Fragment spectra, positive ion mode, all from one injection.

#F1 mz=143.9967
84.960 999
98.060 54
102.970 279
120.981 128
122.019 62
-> Likely inorganic or metal-containing ion. tR 0.5 min.

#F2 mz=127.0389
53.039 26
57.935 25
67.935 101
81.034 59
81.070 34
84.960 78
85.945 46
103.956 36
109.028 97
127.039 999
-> Ion formula C6H7O3+; adduct and structure open. tR 0.8 min.

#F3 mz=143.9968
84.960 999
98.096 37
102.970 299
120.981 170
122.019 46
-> Likely inorganic or metal-containing ion. tR 0.8 min.

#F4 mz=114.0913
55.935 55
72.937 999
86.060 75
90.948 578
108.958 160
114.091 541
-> Tentative composition C6H12NO+. Some main peaks are unassigned, so the spectrum may be mixed. tR 0.9 min.

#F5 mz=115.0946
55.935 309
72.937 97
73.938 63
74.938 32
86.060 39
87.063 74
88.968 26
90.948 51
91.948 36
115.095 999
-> Ion formula C6H12NO+; adduct and structure open. The selected precursor is its M+1 isotope peak. tR 0.9 min.

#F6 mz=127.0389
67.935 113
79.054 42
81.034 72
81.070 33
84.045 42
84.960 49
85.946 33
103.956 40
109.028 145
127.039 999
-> Ion formula C6H7O3+; adduct and structure open. tR 1.2 min.

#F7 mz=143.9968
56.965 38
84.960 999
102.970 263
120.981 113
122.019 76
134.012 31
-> Likely inorganic or metal-containing ion. tR 1.2 min.

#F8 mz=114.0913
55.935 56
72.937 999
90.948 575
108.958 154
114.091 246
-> Tentative composition C6H12NO+. Some main peaks are unassigned, so the spectrum may be mixed. tR 1.3 min.

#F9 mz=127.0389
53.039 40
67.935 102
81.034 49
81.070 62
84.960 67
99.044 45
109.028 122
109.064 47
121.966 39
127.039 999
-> Ion formula C6H7O3+; adduct and structure open. tR 1.6 min.

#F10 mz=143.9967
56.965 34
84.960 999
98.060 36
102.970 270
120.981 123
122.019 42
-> Likely inorganic or metal-containing ion. tR 1.6 min.

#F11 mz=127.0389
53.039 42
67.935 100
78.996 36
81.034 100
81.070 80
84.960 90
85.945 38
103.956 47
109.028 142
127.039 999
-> Ion formula C6H7O3+; adduct and structure open. tR 1.9 min.

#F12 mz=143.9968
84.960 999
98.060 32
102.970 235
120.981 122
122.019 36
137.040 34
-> Likely inorganic or metal-containing ion. tR 1.9 min.

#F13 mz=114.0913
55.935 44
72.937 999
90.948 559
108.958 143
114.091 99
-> Tentative composition C6H12NO+. Some main peaks are unassigned, so the spectrum may be mixed. tR 2.0 min.

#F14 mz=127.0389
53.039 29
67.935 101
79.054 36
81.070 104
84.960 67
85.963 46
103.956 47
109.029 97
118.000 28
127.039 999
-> Ion formula C6H7O3+; adduct and structure open. tR 2.3 min.

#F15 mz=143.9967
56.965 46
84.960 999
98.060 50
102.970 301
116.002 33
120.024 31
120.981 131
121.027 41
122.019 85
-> Likely inorganic or metal-containing ion. tR 2.3 min.

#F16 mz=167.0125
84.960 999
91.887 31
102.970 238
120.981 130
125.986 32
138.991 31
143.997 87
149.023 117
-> Likely inorganic or metal-containing ion. tR 2.3 min.

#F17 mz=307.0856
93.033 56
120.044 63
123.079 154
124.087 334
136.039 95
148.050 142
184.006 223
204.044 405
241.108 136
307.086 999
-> Likely Cc1cc(C)nc(NS(=O)(=O)c2ccc(NC=O)cc2)n1 (C13H14N4O3S, [M+H]+). Class: Benzene and substituted derivatives. tR 2.4 min.
Ranked candidates for C13H14N4O3S [M+H]+: 0.72 Cc1cc(C)nc(NS(=O)(=O)c2ccc(NC=O)cc2)n1; 0.28 not listed
Peaks: m/z 93.033 C6H5O+; m/z 120.044 C7H6NO+ (*c1ccc(NC=O)cc1); m/z 123.079 C6H9N3+•; m/z 124.087 C6H10N3+ (*Nc1nc(C)cc(C)n1); m/z 136.039 C7H6NO2+; m/z 148.050 C7H6N3O+; m/z 184.006 C7H6NO3S+ (*S(=O)(=O)c1ccc(NC=O)cc1); m/z 204.044 C6H10N3O3S+; m/z 241.108 C13H13N4O+ loss of H2O2S; m/z 307.086 precursor

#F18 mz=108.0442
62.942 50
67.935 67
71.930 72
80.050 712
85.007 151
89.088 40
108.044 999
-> C6H6NO+; most likely C6H5NO as [M+H]+. No structure assigned. tR 2.4 min.
Peaks: m/z 80.050 C5H6N+ loss of CO; m/z 108.044 precursor

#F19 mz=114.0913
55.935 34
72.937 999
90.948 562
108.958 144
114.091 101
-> Tentative composition C6H12NO+. Some main peaks are unassigned, so the spectrum may be mixed. tR 2.5 min.

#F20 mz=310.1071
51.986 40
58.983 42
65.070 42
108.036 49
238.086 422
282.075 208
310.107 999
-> C18H16NO4+; most likely C18H15NO4 as [M+H]+. No structure assigned. tR 2.5 min.
Ranked candidates for C18H15NO4 [M+H]+: 0.34 ethyl 4-(1,3-dioxo-4H-isoquinolin-2-yl)benzoate, CCOC(=O)c1ccc(N2C(=O)Cc3ccccc3C2=O)cc1; 0.07 ethyl 2-(4-hydroxyphenyl)-4-oxoquinoline-1-carboxylate, CCOC(=O)n1c(-c2ccc(O)cc2)cc(=O)c2ccccc21; 0.07 CCn1c(-c2cccc(O)c2)cc(=O)c2cc(C(=O)O)ccc21; 0.52 not listed
Peaks: m/z 238.086 C15H12NO2+ loss of C3H4O2; m/z 282.075 C16H12NO4+ loss of C2H4; m/z 310.107 precursor

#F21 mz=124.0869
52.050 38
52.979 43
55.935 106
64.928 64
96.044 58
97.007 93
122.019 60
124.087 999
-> Ion formula C6H10N3+; adduct and structure open. A better scan would help confirm this. tR 2.6 min.

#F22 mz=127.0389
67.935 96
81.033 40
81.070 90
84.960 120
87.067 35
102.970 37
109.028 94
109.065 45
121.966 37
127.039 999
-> Ion formula C6H7O3+; adduct and structure open. tR 2.7 min.

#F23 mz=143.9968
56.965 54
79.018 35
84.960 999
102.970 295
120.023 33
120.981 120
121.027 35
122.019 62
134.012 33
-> Likely inorganic or metal-containing ion. tR 2.7 min.

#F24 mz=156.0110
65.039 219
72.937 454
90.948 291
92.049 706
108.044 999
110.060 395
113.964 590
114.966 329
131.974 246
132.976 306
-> C6H6NO2S+; most likely C6H5NO2S as [M+H]+. No structure assigned. tR 2.8 min.

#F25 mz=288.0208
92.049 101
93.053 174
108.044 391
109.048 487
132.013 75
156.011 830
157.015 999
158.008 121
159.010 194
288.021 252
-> [M+H]+ of C10H10ClN3O3S; best candidate, uncertain: Cc1onc(NS(=O)(=O)c2ccc(N)cc2)c1Cl. tR 2.8 min.
Ranked candidates for C10H10ClN3O3S [M+H]+: 0.64 Cc1onc(NS(=O)(=O)c2ccc(N)cc2)c1Cl; 0.36 not listed
Peaks: m/z 92.049 C6H6N+; m/z 108.044 C6H6NO+; m/z 156.011 C6H6NO2S+; m/z 288.021 precursor

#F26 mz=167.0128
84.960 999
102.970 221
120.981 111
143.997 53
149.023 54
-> Likely inorganic or metal-containing ion. tR 2.9 min.

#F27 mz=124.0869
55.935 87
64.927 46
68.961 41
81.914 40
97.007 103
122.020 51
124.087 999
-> Tentative composition C6H10N3+. A better scan would help confirm this. tR 3.0 min.

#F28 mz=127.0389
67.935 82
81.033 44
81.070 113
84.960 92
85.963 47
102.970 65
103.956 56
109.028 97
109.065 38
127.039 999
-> Ion formula C6H7O3+; adduct and structure open. tR 3.0 min.

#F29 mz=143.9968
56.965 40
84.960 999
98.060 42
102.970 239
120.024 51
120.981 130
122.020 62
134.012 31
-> Likely inorganic or metal-containing ion. tR 3.1 min.

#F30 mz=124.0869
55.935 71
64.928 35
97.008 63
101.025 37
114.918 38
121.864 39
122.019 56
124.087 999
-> Tentative composition C6H10N3+. A better scan would help confirm this. tR 3.3 min.

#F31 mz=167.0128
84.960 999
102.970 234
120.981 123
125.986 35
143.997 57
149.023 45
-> Likely inorganic or metal-containing ion. tR 3.4 min.

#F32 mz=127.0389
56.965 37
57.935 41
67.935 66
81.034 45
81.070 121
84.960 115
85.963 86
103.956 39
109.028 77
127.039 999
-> Ion formula C6H7O3+; adduct and structure open. tR 3.4 min.

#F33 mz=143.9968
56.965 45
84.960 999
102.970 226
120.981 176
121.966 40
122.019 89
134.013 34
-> Likely inorganic or metal-containing ion. tR 3.4 min.

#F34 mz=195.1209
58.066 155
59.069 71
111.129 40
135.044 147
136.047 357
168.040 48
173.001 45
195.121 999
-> Precursor loses C3H9N to 136.047. Low-mass fragments fit 58.066 C3H8N+. tR 3.5 min.

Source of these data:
Acquired on: Q Exactive
Run type: pooled QC
Method: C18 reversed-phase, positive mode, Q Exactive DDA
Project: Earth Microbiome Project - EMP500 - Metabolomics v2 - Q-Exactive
